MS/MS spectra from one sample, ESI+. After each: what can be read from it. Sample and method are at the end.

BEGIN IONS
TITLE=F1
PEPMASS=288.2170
84.0445 55 C4H6NO+
85.0285 707 C4H5O2+
86.0602 55 C4H8NO+
99.0440 81 C5H7O2+
102.0551 127 C4H8NO2+
116.0706 504 C5H10NO2+
128.0819 999
128.1435 106 C8H18N+
129.0857 479
129.1468 128
130.0863 262 C6H12NO2+
138.1276 64 C9H16N+
160.1697 160 C9H22NO+
161.1731 234
176.0921 70 C7H14NO4+
193.0859 69
196.1699 45 C12H22NO+ (C3H8O3 lost)
197.1730 192
214.1802 544 C12H24NO2+ (C3H6O2 lost)
221.0812 51
228.1960 379 C13H26NO2+ (C2H4O2 lost)
229.1435 157 C12H21O4+ (C3H9N lost)
229.1994 155
239.0913 74
239.1947 112
253.1072 50
253.1435 42
288.2177 928 precursor
END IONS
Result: Ion formula C15H30NO4+; adduct and structure open. It comes off at 362 s.

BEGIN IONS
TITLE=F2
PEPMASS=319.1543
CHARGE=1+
107.0856 95 C8H11+
119.0856 102 C9H11+
135.0442 101 C8H7O2+
145.1013 118 C11H13+
157.1015 135 C12H13+
159.1169 130 C12H15+
171.1170 151 C13H15+
173.0962 114 C12H13O+
185.0961 96 C13H13O+
185.1324 113 C14H17+
199.1119 136 C14H15O+
213.1274 184 C15H17O+
220.9837 161
222.9817 133
227.1078 95
227.1433 133 C16H19O+ (C2H4O4 lost)
231.1371 100
241.1227 108 C16H17O2+ (C2H6O3 lost)
245.1534 104 C16H21O2+ (C2H2O3 lost)
255.1384 197 C17H19O2+ (CH2O2 + H2O lost)
259.1339 143 C16H19O3+ (C2H4O2 lost)
273.1490 270 C17H21O3+ (CH2O2 lost)
283.1330 105 C18H19O3+ (2 H2O lost)
283.1692 104
301.1443 279 C18H21O4+ (H2O lost)
301.1807 148
301.9000 999
319.1555 556 precursor
END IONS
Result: Ion formula C18H23O5+; adduct and structure open. It comes off at 368 s.

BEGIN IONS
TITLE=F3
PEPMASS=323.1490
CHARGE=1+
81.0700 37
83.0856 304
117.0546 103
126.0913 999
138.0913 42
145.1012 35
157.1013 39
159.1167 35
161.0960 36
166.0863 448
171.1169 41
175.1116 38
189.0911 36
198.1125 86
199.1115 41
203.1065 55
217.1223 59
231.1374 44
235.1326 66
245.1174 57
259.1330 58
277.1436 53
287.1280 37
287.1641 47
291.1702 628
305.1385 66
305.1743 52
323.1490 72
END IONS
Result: C17H23O6+; most likely C17H22O6 as [M+H]+. No structure assigned. Much of the strong signal is not assigned to this ion. It comes off at 373 s.

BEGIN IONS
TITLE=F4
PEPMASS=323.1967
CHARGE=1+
83.0857 288 C6H11+
109.0649 44 C7H9O+
117.0547 104 C5H9O3+
119.0856 42 C9H11+
126.0914 999 C7H12NO+
145.1013 48 C11H13+
157.1013 51 C12H13+
159.1167 44 C12H15+
161.0960 47 C11H13O+
166.0864 437 C9H12NO2+
171.1169 56 C13H15+
175.1120 42 C12H15O+
189.0911 46 C12H13O2+
198.1128 83 C10H16NO3+
199.1118 49 C14H15O+
203.1066 66 C13H15O2+
217.1225 84 C14H17O2+
231.1378 62 C15H19O2+ (C2H8N2O2 lost)
235.1329 95 C14H19O3+ (C3H8N2O lost)
245.1175 90 C15H17O3+ (C2H10N2O lost)
259.1329 86 C16H19O3+ (CH8N2O lost)
263.1271 52 C15H19O4+ (C2H8N2 lost)
277.1435 66 C16H21O4+ (CH6N2 lost)
287.1279 48
287.1642 53
291.1704 616 C16H23N2O3+ (CH4O lost)
305.1385 102
305.1746 61
END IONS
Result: Ion formula C17H27N2O4+; adduct and structure open. A better scan would help confirm this. It comes off at 374 s.

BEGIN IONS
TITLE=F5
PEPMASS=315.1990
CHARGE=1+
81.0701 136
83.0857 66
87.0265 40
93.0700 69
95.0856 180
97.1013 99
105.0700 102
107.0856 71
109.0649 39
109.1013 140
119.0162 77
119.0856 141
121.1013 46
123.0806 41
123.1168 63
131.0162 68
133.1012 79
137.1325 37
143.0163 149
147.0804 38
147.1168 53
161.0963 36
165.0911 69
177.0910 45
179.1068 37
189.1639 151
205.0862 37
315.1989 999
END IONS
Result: Small ions: 137.1325 C10H17+, 123.1168 C9H15+, 123.0806 C8H11O+, 121.1013 C9H13+, 109.1013 C8H13+, 109.0649 C7H9O+, 107.0856 C8H11+, 105.0700 C8H9+, 97.1013 C7H13+, 95.0856 C7H11+, 93.0700 C7H9+, 83.0857 C6H11+, 81.0701 C6H9+. Ranked ion formulas (unconfirmed): C17H31O3S+ 0.41. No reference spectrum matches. It comes off at 374 s.

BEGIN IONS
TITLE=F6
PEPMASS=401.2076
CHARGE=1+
95.0492 18
100.0394 31 C4H6NO2+
105.0700 17
107.0491 16
107.0855 17
109.0649 17
117.0700 14
119.0857 18
133.0651 14
133.1013 16
135.0806 179 C9H11O+
143.0858 17
145.0649 23
145.1014 35 C11H13+
147.0806 55 C10H11O+
155.0857 21
157.1014 13
161.0963 143 C11H13O+
165.0912 14
173.0963 307 C12H13O+
189.0911 15
191.1063 16
199.1120 13
203.1065 14
234.1129 579 C13H16NO3+
366.1620 15
383.1908 15
401.2074 999 precursor
END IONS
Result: C22H29N2O5+; most likely C22H28N2O5 as [M+H]+. No structure assigned. It comes off at 377 s.
Ranked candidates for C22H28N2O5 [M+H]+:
20% CC(Cc1ccc(OCC2CNC(=O)O2)cc1)NCC(O)COc1ccccc1 (in silico)
80% something else

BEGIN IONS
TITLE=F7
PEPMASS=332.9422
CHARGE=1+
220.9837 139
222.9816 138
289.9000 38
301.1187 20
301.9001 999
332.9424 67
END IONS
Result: Precursor loses CH5N to 301.9001. Ranked ion formulas (unconfirmed): C14H7BrClN2O+ 0.35. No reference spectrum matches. It comes off at 381 s.

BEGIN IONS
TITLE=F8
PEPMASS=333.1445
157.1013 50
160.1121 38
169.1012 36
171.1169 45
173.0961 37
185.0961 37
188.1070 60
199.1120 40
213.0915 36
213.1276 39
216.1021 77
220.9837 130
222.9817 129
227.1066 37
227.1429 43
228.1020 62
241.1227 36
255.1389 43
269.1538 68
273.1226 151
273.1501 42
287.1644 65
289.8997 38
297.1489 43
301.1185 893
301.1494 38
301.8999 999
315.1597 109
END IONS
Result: Ion formula probably C17H21N2O5+. A better scan would help confirm this. Much of the strong signal is not assigned to this ion. It comes off at 384 s.

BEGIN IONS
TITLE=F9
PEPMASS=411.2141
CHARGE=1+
107.0856 46 C8H11+
109.0648 51 C7H9O+
127.0730 55 C5H12NaO2+
135.0805 224 C9H11O+
139.0728 206 C6H12NaO2+
140.0806 51
151.0739 67 C7H12NaO2+
165.0888 109 C8H14NaO2+
173.0958 47 C12H13O+
183.0992 262 C8H16NaO3+
199.1118 46 C14H15O+
203.1065 47 C13H15O2+
213.0921 47 C14H13O2+
227.1071 49 C15H15O2+
241.1228 49 C16H17O2+
245.1169 49 C15H17O3+
259.1325 50 C16H19O3+
273.1124 53 C16H17O4+
277.1413 113 C14H22NaO4+
287.1281 57 C17H19O4+
301.1074 50
301.1439 47 C18H21O4+
315.1230 61
315.1594 48 C19H23O4+ (C4H9NaO lost)
333.1333 54
393.2010 75
393.2758 59
411.2146 999 precursor
END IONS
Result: Ion formula probably C23H32NaO5+. A better scan would help confirm this. It comes off at 388 s.

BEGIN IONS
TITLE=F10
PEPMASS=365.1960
133.1012 467 C10H13+
135.0805 474 C9H11O+
157.1012 577 C12H13+
159.1168 494 C12H15+
171.1167 615 C13H15+
199.1118 547 C14H15O+
213.1277 518 C15H17O+
227.1069 684
241.1227 740
245.1169 603 C15H17O3+
255.1384 513 C17H19O2+
259.1331 804 C16H19O3+
269.1174 470 C17H17O3+ (C3H12O3 lost)
273.1131 505
273.1488 652 C17H21O3+ (C3H8O3 lost)
287.1282 999 C17H19O4+ (C3H10O2 lost)
287.1642 546 C18H23O3+ (C2H6O3 lost)
291.1234 481 C16H19O5+ (C4H10O lost)
301.1438 774 C18H21O4+ (C2H8O2 lost)
305.1391 736 C17H21O5+ (C3H8O lost)
315.1234 467
319.1542 833 C18H23O5+ (C2H6O lost)
329.1382 546
329.1754 650 C20H25O4+ (2 H2O lost)
333.1357 468
347.1487 962
347.1862 827 C20H27O5+ (H2O lost)
365.1985 707 precursor
END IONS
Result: C20H29O6+; most likely C20H28O6 as [M+H]+. No structure assigned. It comes off at 390 s.

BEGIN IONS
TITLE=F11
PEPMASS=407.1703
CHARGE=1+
107.0855 344 C8H11+
109.0649 309 C7H9O+
119.0856 277 C9H11+
157.1012 293 C12H13+
161.0961 279 C11H13O+
171.1169 284 C13H15+
173.0961 312 C12H13O+
227.1072 321 C15H15O2+
241.1225 360 C16H17O2+
255.1384 368 C17H19O2+
269.1175 366 C17H17O3+
269.1534 277 C18H21O2+
283.1332 383 C18H19O3+
297.1487 302 C19H21O3+
301.1440 391 C18H21O4+
311.1281 343 C19H19O4+ (C2H8O4 lost)
315.1257 282
315.1600 277 C19H23O4+ (C2H4O4 lost)
325.1804 276
329.1387 529 C19H21O5+ (C2H6O3 lost)
343.1542 376 C20H23O5+ (CH2O2 + H2O lost)
347.1502 287 C19H23O6+ (C2H4O2 lost)
361.1650 340 C20H25O6+ (CH2O2 lost)
371.1864 303
375.1463 307
389.1593 506 C21H25O7+ (H2O lost)
389.2007 488
407.1695 999 precursor
END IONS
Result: C21H27O8+; most likely C21H26O8 as [M+H]+. No structure assigned. It comes off at 390 s.

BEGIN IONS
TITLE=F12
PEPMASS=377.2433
107.0856 116 C8H11+
109.0648 107 C7H9O+
135.0804 96 C9H11O+
157.1011 103 C12H13+
171.1167 102 C13H15+
183.1167 119 C14H15+
225.1272 97
229.1222 94 C15H17O2+
239.1075 102
243.1371 97
253.1227 128
257.1170 108
267.1381 94 C18H19O2+
271.1333 116
285.1490 116 C18H21O3+ (C3H12N2O lost)
299.1280 152
299.1645 100 C19H23O3+ (C2H10N2O lost)
313.1435 155
313.1801 109 C20H25O3+ (CH8N2O lost)
317.1403 127
327.2068 155 C20H27N2O2+ (CH6O2 lost)
331.1537 171
341.1380 96
341.1747 103
359.1493 207
359.1867 136
359.2329 441 C21H31N2O3+ (H2O lost)
377.2445 999 precursor
END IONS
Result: C21H33N2O4+; most likely C21H32N2O4 as [M+H]+. No structure assigned. A better scan would help confirm this. It comes off at 391 s.

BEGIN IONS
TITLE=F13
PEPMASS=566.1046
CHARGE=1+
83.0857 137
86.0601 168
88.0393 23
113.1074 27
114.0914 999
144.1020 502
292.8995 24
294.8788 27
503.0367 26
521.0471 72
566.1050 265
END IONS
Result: Small ions: 144.1020 C7H14NO2+, 114.0914 C6H12NO+, 86.0601 C4H8NO+, 83.0857 C6H11+. Formula: undetermined. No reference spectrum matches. It comes off at 391 s.

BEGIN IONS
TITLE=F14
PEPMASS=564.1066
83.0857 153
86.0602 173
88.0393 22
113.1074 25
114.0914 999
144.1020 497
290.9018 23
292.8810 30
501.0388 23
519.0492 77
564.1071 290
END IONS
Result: Small ions: 144.1020 C7H14NO2+, 114.0914 C6H12NO+, 86.0602 C4H8NO+, 83.0857 C6H11+. Formula: undetermined. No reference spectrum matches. It comes off at 391 s.

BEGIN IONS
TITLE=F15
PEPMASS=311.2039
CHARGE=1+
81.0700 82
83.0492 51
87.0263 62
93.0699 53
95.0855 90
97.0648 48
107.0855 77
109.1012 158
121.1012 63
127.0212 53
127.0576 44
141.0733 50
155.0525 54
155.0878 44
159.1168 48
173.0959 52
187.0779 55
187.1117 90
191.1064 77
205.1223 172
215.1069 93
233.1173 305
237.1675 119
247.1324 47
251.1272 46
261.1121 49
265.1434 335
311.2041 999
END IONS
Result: Small ions: 121.1012 C9H13+, 109.1012 C8H13+, 107.0855 C8H11+, 97.0648 C6H9O+, 95.0855 C7H11+, 93.0699 C7H9+, 83.0492 C5H7O+, 81.0700 C6H9+. Formula: undetermined. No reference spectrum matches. It comes off at 391 s.

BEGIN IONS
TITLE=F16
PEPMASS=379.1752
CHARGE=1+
131.0704 519 C6H11O3+
145.1012 463 C11H13+
157.1012 478 C12H13+
171.1168 480 C13H15+
173.0962 667 C12H13O+
187.1118 497 C13H15O+
201.0910 548 C13H13O2+
215.1069 771 C14H15O2+
229.1223 565 C15H17O2+
243.1016 665 C15H15O3+
243.1382 589 C16H19O2+
257.1174 611 C16H17O3+
257.1536 513 C17H21O2+
261.1122 534 C15H17O4+
271.1329 471 C17H19O3+
275.1280 465 C16H19O4+
285.1126 492 C17H17O4+ (C3H10O3 lost)
285.1485 493 C18H21O3+ (C2H6O4 lost)
289.1437 479 C17H21O4+ (C3H6O3 lost)
299.1642 546 C19H23O3+ (CH4O4 lost)
303.1227 999 C17H19O5+ (C3H8O2 lost)
303.1591 518 C18H23O4+ (C2H4O3 lost)
317.1386 532 C18H21O5+ (C2H6O2 lost)
317.1753 872 C19H25O4+ (CH2O3 lost)
345.1698 848
349.1285 522 C18H21O7+ (C2H6 lost)
363.1431 608 C19H23O7+ (CH4 lost)
363.1812 810
END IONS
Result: C20H27O7+; most likely C20H26O7 as [M+H]+. No structure assigned. It comes off at 392 s.

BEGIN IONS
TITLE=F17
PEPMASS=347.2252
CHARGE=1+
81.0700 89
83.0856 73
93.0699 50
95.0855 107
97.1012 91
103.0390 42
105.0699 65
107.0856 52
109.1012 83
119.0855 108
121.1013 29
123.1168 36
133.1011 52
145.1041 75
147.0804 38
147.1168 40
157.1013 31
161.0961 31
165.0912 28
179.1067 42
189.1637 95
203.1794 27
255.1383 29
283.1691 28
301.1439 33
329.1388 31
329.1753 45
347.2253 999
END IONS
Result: Small ions: 157.1013 C12H13+, 147.1168 C11H15+, 133.1011 C10H13+, 123.1168 C9H15+, 121.1013 C9H13+, 119.0855 C9H11+, 109.1012 C8H13+, 107.0856 C8H11+, 105.0699 C8H9+, 103.0390 C4H7O3+, 97.1012 C7H13+, 95.0855 C7H11+, 93.0699 C7H9+, 83.0856 C6H11+, 81.0700 C6H9+. Ranked ion formulas (unconfirmed): C18H35O4S+ 0.37. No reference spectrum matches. It comes off at 392 s.

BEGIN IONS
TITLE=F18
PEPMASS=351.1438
119.0856 309 C9H11+
145.1012 331 C11H13+
157.1013 361 C12H13+
159.1170 322 C12H15+
171.1170 348 C13H15+
173.0960 304 C12H13O+
185.0963 331 C13H13O+
199.1120 303 C14H15O+
203.1066 325 C13H15O2+
213.0914 304 C14H13O2+
213.1275 303 C15H17O+
217.1217 307 C14H17O2+
227.1073 351 C15H15O2+
227.1426 353 C16H19O+
231.1014 308 C14H15O3+
245.1177 383 C15H17O3+
245.1540 323 C16H21O2+
259.1337 308 C16H19O3+ (C2H4O4 lost)
273.1128 412 C16H17O4+ (C2H6O3 lost)
273.1490 453 C17H21O3+ (CH2O4 lost)
287.1646 543
291.1238 303 C16H19O5+ (C2H4O2 lost)
305.1389 348 C17H21O5+ (CH2O2 lost)
305.1751 393
315.1595 510
333.1342 330 C18H21O6+ (H2O lost)
333.1699 687
351.1427 999 precursor
END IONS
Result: Ion formula probably C18H23O7+. It comes off at 395 s.

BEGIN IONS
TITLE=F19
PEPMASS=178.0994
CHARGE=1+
79.0544 34 C6H7+ (C2H10ClNO lost)
81.0701 41 C6H9+ (C2H8ClNO lost)
83.0493 20
83.0857 442 C6H11+ (C2H6ClNO lost)
86.0601 91 C4H8NO+ (C4H9Cl lost)
88.0757 16
91.0543 35
97.1013 625 C7H13+ (CH4ClNO lost)
100.0758 67 C5H10NO+ (C3H7Cl lost)
100.1121 92 C6H14N+ (C2H3ClO lost)
107.0856 103
119.0857 23
124.1121 19
125.0962 308
133.1012 40
136.1122 13
142.1228 88 C8H16NO+ (HCl lost)
178.0995 999 precursor
END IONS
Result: [M+H]+ of C8H16ClNO; best candidate, uncertain: 8-chlorooctanamide, NC(=O)CCCCCCCCl. Class: Fatty Acyls. It comes off at 397 s.
Ranked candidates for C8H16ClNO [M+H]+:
64% 8-chlorooctanamide, NC(=O)CCCCCCCCl
36% something else

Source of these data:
Source given for the study: environmental samples
Acquired on: Q Exactive
Sample: material: coastal water dissolved organic matter (PPL extract)
Title: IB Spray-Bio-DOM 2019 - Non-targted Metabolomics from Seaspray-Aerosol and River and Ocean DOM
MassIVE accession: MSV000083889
